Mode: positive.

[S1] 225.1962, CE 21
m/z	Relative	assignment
57.0698	2	C4H9+ (C9H16N2O lost)
59.0219	2
100.1121	7	C6H14N+ (C7H11NO lost)
102.1277	11	C6H16N+ (C7H9NO lost)
105.0336	3	C7H5O+ (C6H20N2 lost)
164.9202	2
225.1961	100	C13H25N2O+ (precursor)
Which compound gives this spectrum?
Tentatively Dicyclohexylurea, O=C(NC1CCCCC1)NC1CCCCC1 (C13H24N2O, [M+H]+). Confidence 0.52. The spectrum may be mixed. tR 2.1 min.
Possible structures for C13H24N2O [M+H]+ (probability): Dicyclohexylurea, O=C(NC1CCCCC1)NC1CCCCC1 0.52 | not listed 0.48

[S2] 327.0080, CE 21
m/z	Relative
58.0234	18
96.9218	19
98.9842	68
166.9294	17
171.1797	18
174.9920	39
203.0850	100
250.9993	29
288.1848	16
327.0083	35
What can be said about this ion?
Ion formula C9H19Cl3O4P+; adduct and structure open. tR 2.2 min.

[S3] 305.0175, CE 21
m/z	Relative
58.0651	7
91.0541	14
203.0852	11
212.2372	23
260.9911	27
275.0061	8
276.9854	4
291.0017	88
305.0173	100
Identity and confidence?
Reads as metal adduct ion. A better scan would help confirm this. Confidence 0.81. The spectrum may be mixed. tR 2.2 min.

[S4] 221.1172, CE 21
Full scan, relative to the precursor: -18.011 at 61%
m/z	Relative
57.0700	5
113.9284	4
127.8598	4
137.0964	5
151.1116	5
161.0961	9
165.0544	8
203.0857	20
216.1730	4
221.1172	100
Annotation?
Ion formula probably C13H17O3+. A better scan would help confirm this. tR 2.2 min.

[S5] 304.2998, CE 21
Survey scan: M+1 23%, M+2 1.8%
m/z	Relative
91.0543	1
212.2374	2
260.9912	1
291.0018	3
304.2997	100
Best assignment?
Ion formula probably C21H38N+. tR 2.2 min.

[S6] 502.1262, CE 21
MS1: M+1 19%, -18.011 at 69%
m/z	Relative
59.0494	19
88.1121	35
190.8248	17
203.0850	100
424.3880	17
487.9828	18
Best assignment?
Tentative formulas, best first: C24H25NO9P+ (62% of fragment height). tR 2.2 min.

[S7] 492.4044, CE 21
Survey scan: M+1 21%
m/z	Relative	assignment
68.0349	7
73.9874	8	CNO3+
102.1277	100	C6H16N+
144.1467	7
169.1932	6
202.0655	10
203.0858	42
239.2113	7
249.9859	7
429.3233	7
What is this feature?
Ion formula probably C30H54NO4+. A better scan would help confirm this. Confidence 0.70. tR 2.2 min.

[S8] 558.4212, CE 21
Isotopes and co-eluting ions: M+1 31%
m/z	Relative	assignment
59.0491	44	C3H7O+
115.0754	4	C6H11O2+
117.0909	36	C6H13O2+
175.1330	16	C9H19O3+
233.1755	8	C12H25O4+
366.7953	4
484.9182	7
512.9476	16
541.3932	14	C27H57O10+ (NH3 lost)
558.4208	100	C27H60NO10+ (precursor)
Which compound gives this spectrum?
[M+NH4]+ of C27H56O10, probably PPG (9), CC(O)COC(C)COC(C)COC(C)COC(C)COC(C)COC(C)COC(C)COC(C)CO. Likely class: Organooxygen compounds. Confidence 0.84. tR 2.2 min.
Possible structures for C27H56O10 [M+NH4]+ (probability): PPG (9), CC(O)COC(C)COC(C)COC(C)COC(C)COC(C)COC(C)COC(C)COC(C)CO 0.84 | not listed 0.16

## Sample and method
Species: Homo sapiens; human cytomegalovirus
MS platform: Thermo Orbitrap Exploris 240
Study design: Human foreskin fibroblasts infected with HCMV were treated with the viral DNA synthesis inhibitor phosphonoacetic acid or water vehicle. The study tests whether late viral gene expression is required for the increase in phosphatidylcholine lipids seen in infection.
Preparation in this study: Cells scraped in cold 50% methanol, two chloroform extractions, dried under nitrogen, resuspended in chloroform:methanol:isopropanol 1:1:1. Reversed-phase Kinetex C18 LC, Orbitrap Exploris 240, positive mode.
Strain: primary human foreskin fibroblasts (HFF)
Dose: 100 ug/mL
Material: cultured primary fibroblast cells
Method: positive mode, reversed phase C18
Treatment: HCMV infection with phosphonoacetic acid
Time: 72 hours post infection
Project: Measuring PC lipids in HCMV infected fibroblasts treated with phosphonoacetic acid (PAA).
